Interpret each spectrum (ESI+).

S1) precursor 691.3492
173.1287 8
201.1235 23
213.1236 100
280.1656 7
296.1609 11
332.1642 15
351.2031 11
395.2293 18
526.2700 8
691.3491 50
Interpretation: Ion formula probably C33H51N6O8S+. (p = 0.70). Eluted at 3.4 min.
Annotated peaks: 173.1287: C8H17N2O2+; 201.1235: C9H17N2O3+; 213.1236: C10H17N2O3+; 280.1656: C14H22N3O3+; 296.1609: C14H22N3O4+; 395.2293: C19H31N4O5+; 691.3491: C33H51N6O8S+ (precursor)

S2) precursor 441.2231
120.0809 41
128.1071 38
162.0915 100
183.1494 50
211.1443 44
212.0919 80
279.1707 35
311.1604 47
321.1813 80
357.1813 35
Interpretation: Likely formula C21H32N2O8 ([M+H]+, ion C21H33N2O8+). (p = 0.87). Eluted at 3.4 min.
Annotated peaks: 128.1071: C7H14NO+; 162.0915: C10H12NO+; 183.1494: C10H19N2O+; 211.1443: C11H19N2O2+; 212.0919: C10H14NO4+; 279.1707: C15H23N2O3+ (C6H10O5 lost); 311.1604: C15H23N2O5+ (C6H10O3 lost); 321.1813: C17H25N2O4+ (C4H8O4 lost); 357.1813: C20H25N2O4+ (CH8O4 lost)

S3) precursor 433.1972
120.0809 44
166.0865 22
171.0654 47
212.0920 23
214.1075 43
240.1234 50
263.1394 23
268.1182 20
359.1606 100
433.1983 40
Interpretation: Likely formula C22H28N2O7 ([M+H]+, ion C22H29N2O7+). (p = 0.72). Eluted at 3.4 min.
Annotated peaks: 166.0865: C9H12NO2+; 171.0654: C8H11O4+; 212.0920: C10H14NO4+; 214.1075: C10H16NO4+; 240.1234: C12H18NO4+ (C10H11NO3 lost); 263.1394: C14H19N2O3+ (C8H10O4 lost); 268.1182: C13H18NO5+ (C9H11NO2 lost); 359.1606: C19H23N2O5+ (C3H6O2 lost); 433.1983: C22H29N2O7+ (precursor)

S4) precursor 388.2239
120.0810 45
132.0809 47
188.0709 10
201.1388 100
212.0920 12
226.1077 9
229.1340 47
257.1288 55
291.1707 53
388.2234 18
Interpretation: Likely formula C21H29N3O4 ([M+H]+, ion C21H30N3O4+). (p = 0.84). Eluted at 3.4 min.
Annotated peaks: 132.0809: C9H10N+; 188.0709: C11H10NO2+; 201.1388: C13H17N2+ (C8H13NO4 lost); 212.0920: C10H14NO4+ (C11H16N2 lost); 226.1077: C11H16NO4+ (C10H14N2 lost); 229.1340: C14H17N2O+ (C7H13NO3 lost); 257.1288: C15H17N2O2+ (C6H13NO2 lost); 291.1707: C16H23N2O3+ (C5H7NO lost); 388.2234: C21H30N3O4+ (precursor)

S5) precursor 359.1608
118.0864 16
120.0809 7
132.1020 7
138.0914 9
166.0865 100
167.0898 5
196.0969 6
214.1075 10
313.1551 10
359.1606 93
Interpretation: Likely formula C19H22N2O5 ([M+H]+, ion C19H23N2O5+). (p = 0.82). Eluted at 3.4 min.
Annotated peaks: 118.0864: C5H12NO2+; 132.1020: C6H14NO2+; 138.0914: C8H12NO+; 166.0865: C9H12NO2+ (C10H11NO3 lost); 196.0969: C10H14NO3+ (C9H9NO2 lost); 214.1075: C10H16NO4+ (C9H7NO lost); 313.1551: C18H21N2O3+ (CH2O2 lost); 359.1606: C19H23N2O5+ (precursor)

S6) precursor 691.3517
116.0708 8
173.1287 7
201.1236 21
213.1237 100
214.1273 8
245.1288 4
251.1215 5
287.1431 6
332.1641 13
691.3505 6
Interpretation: Ion formula probably C33H51N6O8S+. Likely class: Polypeptides. (p = 0.89). Eluted at 3.5 min.
Annotated peaks: 116.0708: C5H10NO2+; 173.1287: C8H17N2O2+; 201.1236: C9H17N2O3+; 213.1237: C10H17N2O3+; 245.1288: C14H17N2O2+; 251.1215: C13H19N2OS+; 691.3505: C33H51N6O8S+ (precursor)

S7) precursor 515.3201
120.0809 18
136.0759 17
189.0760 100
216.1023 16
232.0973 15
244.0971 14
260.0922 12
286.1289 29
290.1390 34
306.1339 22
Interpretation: Likely formula C23H42N6O7 ([M+H]+, ion C23H43N6O7+). This scan alone may not settle the call. (p = 0.86). Eluted at 3.5 min.
Annotated peaks: 189.0760: C8H13O5+; 216.1023: C13H14NO2+; 232.0973: C13H14NO3+; 244.0971: C14H14NO3+; 260.0922: C14H14NO4+; 286.1289: C13H20NO6+

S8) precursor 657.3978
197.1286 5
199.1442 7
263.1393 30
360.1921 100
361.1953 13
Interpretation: Likely CC(C)C(N)C(=O)NC(C(=O)NC(C(=O)N1CCCC1C(=O)N1CCCC1C(=O)NC(Cc1ccccc1)C(=O)O)C(C)C)C(C)C or a close isomer (C34H52N6O7, [M+H]+). Likely class: Polypeptides. (p = 0.72). Eluted at 3.5 min.
Ranked candidates for C34H52N6O7 [M+H]+: CC(C)C(N)C(=O)NC(C(=O)NC(C(=O)N1CCCC1C(=O)N1CCCC1C(=O)NC(Cc1ccccc1)C(=O)O)C(C)C)C(C)C, p=0.72; other, p=0.28
Annotated peaks: 197.1286: C10H17N2O2+; 199.1442: C10H19N2O2+; 263.1393: C14H19N2O3+; 360.1921: C19H26N3O4+

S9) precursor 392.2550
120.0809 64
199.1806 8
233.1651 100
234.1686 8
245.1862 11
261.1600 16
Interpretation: Tentatively Phe-Leu-Leu, CC(C)CC(NC(=O)C(CC(C)C)NC(=O)C(N)Cc1ccccc1)C(=O)O or a related isomer (C21H33N3O4, [M+H]+). (p = 0.53). Eluted at 3.5 min.
Ranked candidates for C21H33N3O4 [M+H]+: Phe-Leu-Leu, CC(C)CC(NC(=O)C(CC(C)C)NC(=O)C(N)Cc1ccccc1)C(=O)O, p=0.34; Phe-Leu-Ile, CCC(C)C(NC(=O)C(CC(C)C)NC(=O)C(N)Cc1ccccc1)C(=O)O, p=0.14; Phe-Ile-Leu, CCC(C)C(NC(=O)C(N)Cc1ccccc1)C(=O)NC(CC(C)C)C(=O)O, p=0.08; Phe-Ile-Ile, CCC(C)C(NC(=O)C(NC(=O)C(N)Cc1ccccc1)C(C)CC)C(=O)O, p=0.05; other, p=0.39
Annotated peaks: 199.1806: C11H23N2O+ (C10H11NO3 lost); 233.1651: C14H21N2O+ (C7H13NO3 lost); 245.1862: C12H25N2O3+ (C9H9NO lost); 261.1600: C15H21N2O2+ (C6H13NO2 lost)

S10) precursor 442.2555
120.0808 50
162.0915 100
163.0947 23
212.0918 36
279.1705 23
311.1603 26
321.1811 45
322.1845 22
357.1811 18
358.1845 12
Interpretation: Likely formula C21H35N3O7 ([M+H]+, ion C21H36N3O7+). This scan alone may not settle the call. (p = 0.86). Eluted at 3.6 min.
Annotated peaks: 162.0915: C10H12NO+; 212.0918: C10H14NO4+; 279.1705: C15H23N2O3+ (C6H13NO4 lost); 311.1603: C15H23N2O5+ (C6H13NO2 lost); 321.1811: C17H25N2O4+ (C4H11NO3 lost); 357.1811: C20H25N2O4+ (CH11NO3 lost)

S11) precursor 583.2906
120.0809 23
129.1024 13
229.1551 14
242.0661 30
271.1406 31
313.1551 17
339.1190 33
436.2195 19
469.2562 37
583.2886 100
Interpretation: Likely formula C29H38N6O7 ([M+H]+, ion C29H39N6O7+). (p = 0.88). Eluted at 3.6 min.
Annotated peaks: 229.1551: C11H21N2O3+; 242.0661: C10H12NO6+; 271.1406: C11H19N4O4+; 313.1551: C18H21N2O3+; 436.2195: C20H30N5O6+ (C9H9NO lost); 469.2562: C24H33N6O4+ (C5H6O3 lost); 583.2886: C29H39N6O7+ (precursor)

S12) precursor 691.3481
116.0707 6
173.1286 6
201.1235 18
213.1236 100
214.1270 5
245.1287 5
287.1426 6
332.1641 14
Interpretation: Ion formula probably C33H51N6O8S+. Likely class: Polypeptides. (p = 0.89). Eluted at 3.6 min.
Annotated peaks: 116.0707: C5H10NO2+; 173.1286: C8H17N2O2+; 201.1235: C9H17N2O3+; 213.1236: C10H17N2O3+; 245.1287: C14H17N2O2+

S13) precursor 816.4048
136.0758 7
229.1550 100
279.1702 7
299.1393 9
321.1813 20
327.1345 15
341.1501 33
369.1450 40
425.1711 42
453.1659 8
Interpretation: No confident match or formula. Eluted at 3.6 min.

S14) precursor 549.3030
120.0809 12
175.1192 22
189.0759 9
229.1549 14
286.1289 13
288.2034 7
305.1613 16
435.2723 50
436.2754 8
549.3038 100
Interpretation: Likely formula C26H40N6O7 ([M+H]+, ion C26H41N6O7+). (p = 0.81). Eluted at 3.6 min.
Annotated peaks: 175.1192: C6H15N4O2+; 189.0759: C8H13O5+; 229.1549: C11H21N2O3+; 286.1289: C13H20NO6+; 288.2034: C12H26N5O3+; 305.1613: C15H21N4O3+; 435.2723: C21H35N6O4+ (C5H6O3 lost); 549.3038: C26H41N6O7+ (precursor)

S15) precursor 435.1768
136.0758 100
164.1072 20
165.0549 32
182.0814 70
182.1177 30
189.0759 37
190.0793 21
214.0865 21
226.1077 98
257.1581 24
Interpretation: Likely formula C21H26N2O8 ([M+H]+, ion C21H27N2O8+). (p = 0.90). Eluted at 3.6 min.
Annotated peaks: 164.1072: C10H14NO+; 165.0549: C9H9O3+; 182.0814: C9H12NO3+; 182.1177: C10H16NO2+; 189.0759: C8H13O5+; 214.0865: C13H12NO2+; 226.1077: C11H16NO4+

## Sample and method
Acquired on: Q Exactive
Preparation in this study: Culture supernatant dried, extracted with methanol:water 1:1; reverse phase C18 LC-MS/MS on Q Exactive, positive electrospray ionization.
Extract: methanol-water (1:1)
Run type: medium control
Method: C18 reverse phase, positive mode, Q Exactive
Dataset: Populus trees 153 microbial isolates
Tags: Populus tree, Plant-microbiome
